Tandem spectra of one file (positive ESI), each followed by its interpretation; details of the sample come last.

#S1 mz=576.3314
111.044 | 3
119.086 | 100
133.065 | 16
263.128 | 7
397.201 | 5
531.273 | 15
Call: Low-mass fragments fit 119.086 C9H11+. Tentative formulas, best first: C28H51NO9P+ 0.18. Eluted at 2.0 min.

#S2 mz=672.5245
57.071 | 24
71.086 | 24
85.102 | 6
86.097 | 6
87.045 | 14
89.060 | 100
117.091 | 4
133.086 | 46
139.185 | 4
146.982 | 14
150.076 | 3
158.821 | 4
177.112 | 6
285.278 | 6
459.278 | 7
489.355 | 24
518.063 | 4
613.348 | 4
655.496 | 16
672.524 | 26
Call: [M+NH4]+ of C34H70O11; a weak lead is CCCCCCCCCCCCCCOCCOCCOCCOCCOCCOCCOCCOCCOCCOCCO or something close to it. Likely class: Organooxygen compounds. Confidence 0.57. Eluted at 2.1 min.
Structure candidates for C34H70O11 [M+NH4]+, most likely first: CCCCCCCCCCCCCCOCCOCCOCCOCCOCCOCCOCCOCCOCCOCCO 0.57; none of these 0.43
Peak formulas, by exact mass: 672.524 precursor; 177.112 C8H17O4+; 133.086 C6H13O3+; 117.091 C6H13O2+; 89.060 C4H9O2+; 87.045 C4H7O2+; 85.102 C6H13+; 71.086 C5H11+; 57.071 C4H9+

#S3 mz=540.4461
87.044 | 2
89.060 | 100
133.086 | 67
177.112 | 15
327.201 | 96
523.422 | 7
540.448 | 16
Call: [M+NH4]+ of C28H58O8; a weak lead is CCCCCCCCCCCCCCOCCOCCOCCOCCOCCOCCOCCO or something close to it. Likely class: Organooxygen compounds. Confidence 0.61. Eluted at 2.1 min.
Structure candidates for C28H58O8 [M+NH4]+, most likely first: CCCCCCCCCCCCCCOCCOCCOCCOCCOCCOCCOCCO 0.61; none of these 0.39
Peak formulas, by exact mass: 540.448 precursor; 523.422 C28H59O8+ (NH3 lost); 327.201 C14H31O8+

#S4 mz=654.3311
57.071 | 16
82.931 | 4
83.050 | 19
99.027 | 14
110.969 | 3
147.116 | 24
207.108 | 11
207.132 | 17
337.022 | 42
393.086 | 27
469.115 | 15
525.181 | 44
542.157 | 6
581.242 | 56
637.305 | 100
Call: [M+NH4]+ of C33H50O8P2; best candidate, uncertain: CC(C)(C)c1ccc(OP2(=O)OCC3(CO2)COP(=O)(Oc2ccc(C(C)(C)C)cc2C(C)(C)C)OC3)c(C(C)(C)C)c1. Likely class: Organic phosphoric acids and derivatives. Confidence 0.64. Eluted at 2.1 min.
Structure candidates for C33H50O8P2 [M+NH4]+, most likely first: CC(C)(C)c1ccc(OP2(=O)OCC3(CO2)COP(=O)(Oc2ccc(C(C)(C)C)cc2C(C)(C)C)OC3)c(C(C)(C)C)c1 0.64; none of these 0.36
Peak formulas, by exact mass: 637.305 C33H51O8P2+ (NH3 lost); 525.181 C25H35O8P2+; 393.086 C15H23O8P2+; 147.116 C11H15+; 83.050 C5H7O+; 57.071 C4H9+

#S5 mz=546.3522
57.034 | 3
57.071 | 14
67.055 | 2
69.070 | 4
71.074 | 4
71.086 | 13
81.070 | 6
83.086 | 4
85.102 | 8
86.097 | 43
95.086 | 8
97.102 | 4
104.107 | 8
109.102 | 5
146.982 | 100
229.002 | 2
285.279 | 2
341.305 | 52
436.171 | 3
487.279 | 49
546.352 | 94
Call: C26H54NNaO7P+; most likely C26H54NO7P as [M+Na]+. No structure assigned. Confidence 1.00. Eluted at 2.2 min.
Peak formulas, by exact mass: 546.352 precursor; 487.279 C23H45NaO7P+ (C3H9N lost); 341.305 C21H41O3+; 146.982 C2H5NaO4P+; 109.102 C8H13+; 104.107 C5H14NO+; 97.102 C7H13+; 95.086 C7H11+; 86.097 C5H12N+; 85.102 C6H13+; 81.070 C6H9+; 71.086 C5H11+; 69.070 C5H9+; 57.071 C4H9+

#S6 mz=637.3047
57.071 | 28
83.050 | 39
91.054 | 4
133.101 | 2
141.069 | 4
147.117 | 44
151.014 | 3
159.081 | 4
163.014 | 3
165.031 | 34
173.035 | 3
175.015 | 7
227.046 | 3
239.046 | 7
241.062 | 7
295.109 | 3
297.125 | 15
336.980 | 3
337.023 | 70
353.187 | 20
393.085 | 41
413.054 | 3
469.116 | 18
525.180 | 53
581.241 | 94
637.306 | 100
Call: Tentative composition C33H51O8P2+. Confidence 0.66. Eluted at 2.2 min.
Structure candidates for C33H50O8P2 [M+H]+, most likely first: CC(C)(C)c1ccc(OP2(=O)OCC3(CO2)COP(=O)(Oc2ccc(C(C)(C)C)cc2C(C)(C)C)OC3)c(C(C)(C)C)c1 0.49; none of these 0.51
Peak formulas, by exact mass: 637.306 precursor; 525.180 C25H35O8P2+; 337.023 C11H15O8P2+; 239.046 C4H17O7P2+; 175.015 C6H8O4P+; 165.031 C5H10O4P+; 147.117 C11H15+; 141.069 C11H9+; 91.054 C7H7+; 83.050 C5H7O+; 57.071 C4H9+

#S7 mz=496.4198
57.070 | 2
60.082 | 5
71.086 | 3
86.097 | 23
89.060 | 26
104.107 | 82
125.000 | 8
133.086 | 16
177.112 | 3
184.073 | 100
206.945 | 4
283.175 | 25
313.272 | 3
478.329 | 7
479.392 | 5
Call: Low-mass fragments fit 104.107 C5H14NO+, 89.060 C4H9O2+, 86.097 C5H12N+, 60.082 C3H10N+. Eluted at 2.2 min.

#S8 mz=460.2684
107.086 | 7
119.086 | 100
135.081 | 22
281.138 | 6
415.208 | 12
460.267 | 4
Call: Low-mass fragments fit 119.086 C9H11+, 107.086 C8H11+. Eluted at 2.2 min.

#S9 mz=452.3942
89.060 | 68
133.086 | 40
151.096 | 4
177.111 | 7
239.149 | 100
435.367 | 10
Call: [M+NH4]+ of C24H50O6; probably CCCCCCCCCCCCCCOCCOCCOCCOCCOCCO or a near isomer. Likely class: Organooxygen compounds. Confidence 0.75. Eluted at 2.3 min.
Structure candidates for C24H50O6 [M+NH4]+, most likely first: CCCCCCCCCCCCCCOCCOCCOCCOCCOCCO 0.75; none of these 0.25
Peak formulas, by exact mass: 239.149 C10H23O6+; 151.096 C6H15O4+

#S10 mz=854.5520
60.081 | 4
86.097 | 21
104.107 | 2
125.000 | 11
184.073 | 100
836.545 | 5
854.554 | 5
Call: A weak lead: PC 38:6;O3, C46H80NO11P, [M+H]+. Confidence 0.64. Eluted at 2.4 min.
Peak formulas, by exact mass: 854.554 precursor; 836.545 C46H79NO10P+ (H2O lost); 184.073 C5H15NO4P+; 125.000 C2H6O4P+; 86.097 C5H12N+

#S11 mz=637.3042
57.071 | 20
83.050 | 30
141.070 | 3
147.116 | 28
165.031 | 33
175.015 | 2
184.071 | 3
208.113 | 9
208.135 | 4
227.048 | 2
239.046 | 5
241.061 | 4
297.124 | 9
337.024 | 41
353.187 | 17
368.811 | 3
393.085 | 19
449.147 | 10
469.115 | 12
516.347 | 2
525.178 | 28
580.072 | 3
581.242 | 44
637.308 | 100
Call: Tentative composition C33H51O8P2+. Another ion of the same compound would help confirm this. Confidence 0.78. Eluted at 2.4 min.
Peak formulas, by exact mass: 637.308 precursor; 581.242 C29H43O8P2+ (C4H8 lost); 353.187 C19H30O4P+; 337.024 C11H15O8P2+; 239.046 C11H12O4P+; 227.048 C10H12O4P+; 175.015 C6H8O4P+; 165.031 C5H10O4P+; 147.116 C11H15+; 141.070 C11H9+; 83.050 C5H7O+; 57.071 C4H9+

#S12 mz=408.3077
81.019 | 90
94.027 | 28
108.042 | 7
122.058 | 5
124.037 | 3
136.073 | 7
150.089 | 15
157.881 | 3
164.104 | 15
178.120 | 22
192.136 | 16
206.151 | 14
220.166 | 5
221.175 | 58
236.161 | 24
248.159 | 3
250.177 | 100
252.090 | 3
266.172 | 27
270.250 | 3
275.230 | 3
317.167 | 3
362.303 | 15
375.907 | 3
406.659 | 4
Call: Tentative composition C22H43NNaO4+. Another ion of the same compound would help confirm this. Confidence 0.90. Eluted at 2.6 min.
Peak formulas, by exact mass: 362.303 C21H41NNaO2+ (CH2O2 lost); 250.177 C13H25NNaO2+; 221.175 C11H25O4+; 206.151 C11H21NNaO+; 192.136 C10H19NNaO+; 178.120 C9H17NNaO+; 164.104 C8H15NNaO+; 150.089 C7H13NNaO+; 136.073 C6H11NNaO+; 122.058 C5H9NNaO+; 108.042 C4H7NNaO+; 94.027 C3H5NNaO+; 81.019 CH5O4+

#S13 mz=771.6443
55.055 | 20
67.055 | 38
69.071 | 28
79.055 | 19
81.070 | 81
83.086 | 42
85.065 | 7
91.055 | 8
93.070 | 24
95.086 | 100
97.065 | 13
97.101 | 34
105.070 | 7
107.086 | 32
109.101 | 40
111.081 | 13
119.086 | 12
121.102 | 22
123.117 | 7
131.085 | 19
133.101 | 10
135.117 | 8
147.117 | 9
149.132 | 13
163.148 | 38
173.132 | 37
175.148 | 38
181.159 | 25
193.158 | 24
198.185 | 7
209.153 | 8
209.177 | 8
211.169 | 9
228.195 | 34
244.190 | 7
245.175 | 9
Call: Low-mass fragments fit 173.132 C13H17+, 163.148 C12H19+, 147.117 C11H15+, 135.117 C10H15+, 133.101 C10H13+, 131.085 C10H11+, 123.117 C9H15+, 121.102 C9H13+, 119.086 C9H11+, 111.081 C7H11O+, 109.101 C8H13+, 107.086 C8H11+, 105.070 C8H9+, 97.101 C7H13+, 97.065 C6H9O+, 95.086 C7H11+, 93.070 C7H9+, 91.055 C7H7+, 85.065 C5H9O+, 83.086 C6H11+, 81.070 C6H9+, 79.055 C6H7+, 69.071 C5H9+, 67.055 C5H7+, 55.055 C4H7+. Eluted at 2.6 min.

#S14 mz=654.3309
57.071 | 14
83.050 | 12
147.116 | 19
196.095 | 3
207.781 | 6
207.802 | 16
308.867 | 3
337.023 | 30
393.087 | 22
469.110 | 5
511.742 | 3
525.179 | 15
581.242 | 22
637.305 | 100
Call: [M+NH4]+ of C33H50O8P2; best candidate, uncertain: CC(C)(C)c1ccc(OP2(=O)OCC3(CO2)COP(=O)(Oc2ccc(C(C)(C)C)cc2C(C)(C)C)OC3)c(C(C)(C)C)c1. Confidence 0.60. Eluted at 2.6 min.
Structure candidates for C33H50O8P2 [M+NH4]+, most likely first: CC(C)(C)c1ccc(OP2(=O)OCC3(CO2)COP(=O)(Oc2ccc(C(C)(C)C)cc2C(C)(C)C)OC3)c(C(C)(C)C)c1 0.60; none of these 0.40
Peak formulas, by exact mass: 637.305 C33H51O8P2+ (NH3 lost); 581.242 C29H43O8P2+ (C4H11N lost); 393.087 C15H23O8P2+; 337.023 C11H15O8P2+; 147.116 C11H15+; 83.050 C5H7O+; 57.071 C4H9+

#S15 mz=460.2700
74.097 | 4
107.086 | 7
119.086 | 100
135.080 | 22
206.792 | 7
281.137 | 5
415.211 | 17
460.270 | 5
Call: Low-mass fragments fit 119.086 C9H11+, 107.086 C8H11+. Tentative formulas, best first: C26H38NO6+ 0.36. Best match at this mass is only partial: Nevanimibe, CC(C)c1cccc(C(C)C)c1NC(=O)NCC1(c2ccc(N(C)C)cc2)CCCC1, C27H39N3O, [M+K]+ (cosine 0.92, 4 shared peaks). Eluted at 2.6 min.

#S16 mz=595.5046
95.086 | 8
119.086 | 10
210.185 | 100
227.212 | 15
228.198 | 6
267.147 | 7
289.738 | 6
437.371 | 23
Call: Low-mass fragments fit 119.086 C9H11+, 95.086 C7H11+. Tentative formulas, best first: C35H67N2O5+ 0.20. Eluted at 2.8 min.

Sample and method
Organism or sample type: Homo sapiens
Mass spectrometer: Q-Exactive HF
Sample metadata: time: after training; treatment: after mindfulness training
Project: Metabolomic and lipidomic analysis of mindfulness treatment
